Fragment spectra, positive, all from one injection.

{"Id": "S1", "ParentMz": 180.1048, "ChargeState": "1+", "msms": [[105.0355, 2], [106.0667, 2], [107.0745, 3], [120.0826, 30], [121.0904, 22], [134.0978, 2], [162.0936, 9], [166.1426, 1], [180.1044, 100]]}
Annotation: Precursor loses H2O to 162.0936, C2H4O2 to 120.0826. Retention 312 s.

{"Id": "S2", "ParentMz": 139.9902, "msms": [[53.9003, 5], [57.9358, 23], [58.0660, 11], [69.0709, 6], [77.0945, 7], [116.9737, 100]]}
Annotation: Likely inorganic or metal-containing ion. (p = 0.80). Retention 313 s.

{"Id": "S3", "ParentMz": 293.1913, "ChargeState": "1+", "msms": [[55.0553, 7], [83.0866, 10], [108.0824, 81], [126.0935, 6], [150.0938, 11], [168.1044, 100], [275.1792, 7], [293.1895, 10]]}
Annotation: Small ions: 83.0866 C6H11+, 55.0553 C4H7+. Retention 314 s.

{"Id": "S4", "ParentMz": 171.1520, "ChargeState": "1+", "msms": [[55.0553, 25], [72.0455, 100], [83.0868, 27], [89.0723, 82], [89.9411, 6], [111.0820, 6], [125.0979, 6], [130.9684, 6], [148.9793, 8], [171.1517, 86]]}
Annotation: Small ions: 72.0455 C3H6NO+, 55.0553 C4H7+. Retention 315 s.

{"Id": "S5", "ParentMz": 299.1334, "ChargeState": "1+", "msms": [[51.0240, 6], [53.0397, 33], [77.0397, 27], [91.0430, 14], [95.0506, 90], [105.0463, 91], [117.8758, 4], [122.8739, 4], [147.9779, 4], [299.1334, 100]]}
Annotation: Small ions: 77.0397 C6H5+, 53.0397 C4H5+, 51.0240 C4H3+. Retention 316 s.

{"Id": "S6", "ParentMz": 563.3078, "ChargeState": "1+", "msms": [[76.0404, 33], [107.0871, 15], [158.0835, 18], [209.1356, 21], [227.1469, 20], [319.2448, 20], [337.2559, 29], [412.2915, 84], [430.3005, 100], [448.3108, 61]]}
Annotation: Small ions: 76.0404 C2H6NO2+. Retention 318 s.

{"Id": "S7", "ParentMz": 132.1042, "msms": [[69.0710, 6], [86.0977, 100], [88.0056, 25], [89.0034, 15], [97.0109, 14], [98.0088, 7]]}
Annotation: Precursor loses CH2O2 to 86.0977. Small ions: 69.0710 C5H9+. Retention 320 s.

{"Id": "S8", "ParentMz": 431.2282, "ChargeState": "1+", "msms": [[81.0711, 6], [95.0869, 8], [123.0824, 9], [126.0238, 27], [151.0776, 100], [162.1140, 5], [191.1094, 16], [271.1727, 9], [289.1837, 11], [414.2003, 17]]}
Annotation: Precursor loses NH3 to 414.2003. Small ions: 81.0711 C6H9+. Retention 322 s.

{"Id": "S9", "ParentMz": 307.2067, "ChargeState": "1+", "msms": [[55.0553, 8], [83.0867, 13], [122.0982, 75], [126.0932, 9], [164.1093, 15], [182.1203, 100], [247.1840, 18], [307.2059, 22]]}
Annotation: Precursor loses C2H4O2 to 247.1840. Small ions: 83.0867 C6H11+, 55.0553 C4H7+. Retention 322 s.

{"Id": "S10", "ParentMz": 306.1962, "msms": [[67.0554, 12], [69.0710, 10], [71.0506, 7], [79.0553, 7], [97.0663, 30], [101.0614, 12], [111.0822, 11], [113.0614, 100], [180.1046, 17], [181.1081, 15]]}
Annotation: Small ions: 79.0553 C6H7+, 69.0710 C5H9+, 67.0554 C5H7+. Retention 323 s.

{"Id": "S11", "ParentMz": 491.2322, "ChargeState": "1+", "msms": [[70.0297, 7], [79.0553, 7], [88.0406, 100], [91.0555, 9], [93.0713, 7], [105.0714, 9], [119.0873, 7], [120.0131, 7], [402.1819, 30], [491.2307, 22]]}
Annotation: Small ions: 88.0406 C3H6NO2+, 79.0553 C6H7+, 70.0297 C3H4NO+. Retention 323 s.

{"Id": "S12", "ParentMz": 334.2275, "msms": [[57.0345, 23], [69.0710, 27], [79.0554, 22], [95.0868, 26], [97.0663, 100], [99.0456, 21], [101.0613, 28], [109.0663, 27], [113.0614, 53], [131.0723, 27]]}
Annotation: Small ions: 95.0868 C7H11+, 69.0710 C5H9+, 57.0345 C3H5O+. Retention 325 s.

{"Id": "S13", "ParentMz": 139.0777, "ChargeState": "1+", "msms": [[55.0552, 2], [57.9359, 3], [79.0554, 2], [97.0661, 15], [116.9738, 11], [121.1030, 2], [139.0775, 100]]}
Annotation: Precursor loses C2H2O to 97.0661, C2H4O2 to 79.0554. Small ions: 79.0554 C6H7+, 55.0552 C4H7+. Retention 327 s.

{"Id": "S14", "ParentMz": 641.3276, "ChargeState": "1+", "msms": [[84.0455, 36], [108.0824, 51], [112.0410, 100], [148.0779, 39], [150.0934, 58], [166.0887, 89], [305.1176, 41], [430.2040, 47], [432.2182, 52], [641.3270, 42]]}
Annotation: Small ions: 84.0455 C4H6NO+. Often a marker: 84.0455 (glutamate or glutamine fragment); isomers are possible. Retention 328 s.

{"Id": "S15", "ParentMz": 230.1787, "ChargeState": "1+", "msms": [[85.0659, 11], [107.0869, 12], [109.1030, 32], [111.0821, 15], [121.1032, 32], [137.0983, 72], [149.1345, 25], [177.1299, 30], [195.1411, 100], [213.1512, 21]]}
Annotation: Precursor loses NH3 to 213.1512, H2O + NH3 to 195.1411. Retention 329 s.

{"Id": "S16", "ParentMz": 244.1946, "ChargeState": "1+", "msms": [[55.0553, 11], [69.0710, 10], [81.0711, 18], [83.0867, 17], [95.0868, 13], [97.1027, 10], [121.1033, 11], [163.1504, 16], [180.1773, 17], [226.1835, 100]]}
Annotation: Precursor loses H2O to 226.1835, CH2O2 + H2O to 180.1773. Retention 330 s.

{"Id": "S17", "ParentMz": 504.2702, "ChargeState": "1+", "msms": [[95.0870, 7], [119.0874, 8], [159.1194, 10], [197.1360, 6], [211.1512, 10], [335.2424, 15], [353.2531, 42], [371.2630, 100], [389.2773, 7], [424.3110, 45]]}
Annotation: Precursor loses SO3 to 424.3110. Retention 331 s.

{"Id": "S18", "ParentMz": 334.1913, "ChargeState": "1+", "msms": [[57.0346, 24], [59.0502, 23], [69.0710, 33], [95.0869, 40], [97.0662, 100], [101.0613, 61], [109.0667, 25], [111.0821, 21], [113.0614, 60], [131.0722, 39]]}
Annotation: Small ions: 69.0710 C5H9+, 59.0502 C3H7O+, 57.0346 C3H5O+. Retention 332 s.

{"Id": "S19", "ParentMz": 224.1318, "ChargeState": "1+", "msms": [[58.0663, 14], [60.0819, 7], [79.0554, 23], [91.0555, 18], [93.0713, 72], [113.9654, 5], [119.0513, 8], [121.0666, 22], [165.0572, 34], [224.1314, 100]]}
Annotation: Precursor loses C3H9N to 165.0572. Small ions: 60.0819 C3H10N+, 58.0663 C3H8N+. Retention 333 s.

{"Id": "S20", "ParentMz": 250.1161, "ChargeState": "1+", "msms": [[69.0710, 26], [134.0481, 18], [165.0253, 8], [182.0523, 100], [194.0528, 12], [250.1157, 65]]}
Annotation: Precursor loses C4H8 to 194.0528, C5H8 to 182.0523. Small ions: 69.0710 C5H9+. Retention 333 s.

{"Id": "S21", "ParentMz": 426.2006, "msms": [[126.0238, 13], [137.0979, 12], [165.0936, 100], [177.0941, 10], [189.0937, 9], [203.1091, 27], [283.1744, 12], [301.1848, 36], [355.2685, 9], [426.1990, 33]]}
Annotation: Unknown. Retention 334 s.

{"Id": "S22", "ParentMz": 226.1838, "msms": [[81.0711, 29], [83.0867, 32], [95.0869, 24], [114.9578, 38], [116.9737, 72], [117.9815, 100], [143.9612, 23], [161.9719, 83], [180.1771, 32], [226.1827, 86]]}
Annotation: Precursor loses CH2O2 to 180.1771. Retention 334 s.

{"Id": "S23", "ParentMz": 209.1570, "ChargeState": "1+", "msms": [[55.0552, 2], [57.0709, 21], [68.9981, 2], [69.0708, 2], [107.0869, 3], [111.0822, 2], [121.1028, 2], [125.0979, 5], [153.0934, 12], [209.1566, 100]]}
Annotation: Precursor loses C4H8 to 153.0934. Retention 336 s.

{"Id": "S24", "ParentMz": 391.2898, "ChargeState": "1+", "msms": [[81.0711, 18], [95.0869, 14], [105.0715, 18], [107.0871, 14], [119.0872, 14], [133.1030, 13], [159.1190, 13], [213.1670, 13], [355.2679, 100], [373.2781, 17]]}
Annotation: Tentative formulas, best first: C21H43O4S+, score 0.14. Precursor loses H2O to 373.2781, 2 H2O to 355.2679. Small ions: 81.0711 C6H9+. Retention 339 s.

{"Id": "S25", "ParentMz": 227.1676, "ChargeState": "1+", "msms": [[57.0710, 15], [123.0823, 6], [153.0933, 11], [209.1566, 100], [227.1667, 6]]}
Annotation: Precursor loses H2O to 209.1566. Retention 339 s.

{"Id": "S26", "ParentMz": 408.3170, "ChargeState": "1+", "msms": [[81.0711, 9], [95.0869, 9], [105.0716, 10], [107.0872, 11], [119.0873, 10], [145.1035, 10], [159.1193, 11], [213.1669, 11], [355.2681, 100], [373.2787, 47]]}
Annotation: Precursor loses H2O + NH3 to 373.2787. Small ions: 81.0711 C6H9+. Retention 341 s.

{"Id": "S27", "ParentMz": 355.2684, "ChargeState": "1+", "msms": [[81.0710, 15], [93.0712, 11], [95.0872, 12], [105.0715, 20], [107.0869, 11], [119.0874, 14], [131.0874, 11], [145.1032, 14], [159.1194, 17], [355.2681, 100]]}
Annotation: Small ions: 93.0712 C7H9+, 81.0710 C6H9+. Retention 342 s.

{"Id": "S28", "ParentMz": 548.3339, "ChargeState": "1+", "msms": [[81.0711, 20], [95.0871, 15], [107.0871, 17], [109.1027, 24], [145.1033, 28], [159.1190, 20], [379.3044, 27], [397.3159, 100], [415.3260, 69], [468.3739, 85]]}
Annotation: Precursor loses SO3 to 468.3739. Small ions: 81.0711 C6H9+. Retention 342 s.

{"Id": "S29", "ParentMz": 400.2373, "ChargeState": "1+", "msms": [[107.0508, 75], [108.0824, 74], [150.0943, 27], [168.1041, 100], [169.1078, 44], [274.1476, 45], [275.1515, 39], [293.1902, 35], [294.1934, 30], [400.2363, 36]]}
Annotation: No annotation. Retention 343 s.

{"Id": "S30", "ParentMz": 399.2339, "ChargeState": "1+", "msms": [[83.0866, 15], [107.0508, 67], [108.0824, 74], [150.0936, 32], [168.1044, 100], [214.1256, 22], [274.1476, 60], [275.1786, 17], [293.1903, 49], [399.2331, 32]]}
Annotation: Small ions: 83.0866 C6H11+. Retention 344 s.

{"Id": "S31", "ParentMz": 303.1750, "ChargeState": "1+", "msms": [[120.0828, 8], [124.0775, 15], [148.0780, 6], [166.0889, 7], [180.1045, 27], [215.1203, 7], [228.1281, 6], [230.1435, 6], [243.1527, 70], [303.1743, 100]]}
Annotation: Tentative formulas, best first: C14H27N2O3S+, score 0.41. Precursor loses C2H4O2 to 243.1527. Retention 344 s.

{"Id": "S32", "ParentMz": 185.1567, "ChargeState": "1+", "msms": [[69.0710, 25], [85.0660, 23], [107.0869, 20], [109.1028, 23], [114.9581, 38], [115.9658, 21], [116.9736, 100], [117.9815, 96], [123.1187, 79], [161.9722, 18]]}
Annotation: Small ions: 85.0660 C5H9O+, 69.0710 C5H9+. Retention 344 s.

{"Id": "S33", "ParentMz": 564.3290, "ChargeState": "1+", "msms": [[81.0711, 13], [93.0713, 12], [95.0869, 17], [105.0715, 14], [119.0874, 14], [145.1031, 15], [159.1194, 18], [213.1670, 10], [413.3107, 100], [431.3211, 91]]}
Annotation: Small ions: 81.0711 C6H9+. Retention 345 s.

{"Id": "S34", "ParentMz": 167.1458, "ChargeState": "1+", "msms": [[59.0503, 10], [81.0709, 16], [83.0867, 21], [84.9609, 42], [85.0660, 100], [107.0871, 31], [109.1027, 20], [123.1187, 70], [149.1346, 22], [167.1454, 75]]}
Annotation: Precursor loses H2O to 149.1346. Small ions: 85.0660 C5H9O+, 83.0867 C6H11+, 81.0709 C6H9+. Retention 345 s.

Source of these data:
Sample origin: Mus musculus
Instrument: Q Exactive
Study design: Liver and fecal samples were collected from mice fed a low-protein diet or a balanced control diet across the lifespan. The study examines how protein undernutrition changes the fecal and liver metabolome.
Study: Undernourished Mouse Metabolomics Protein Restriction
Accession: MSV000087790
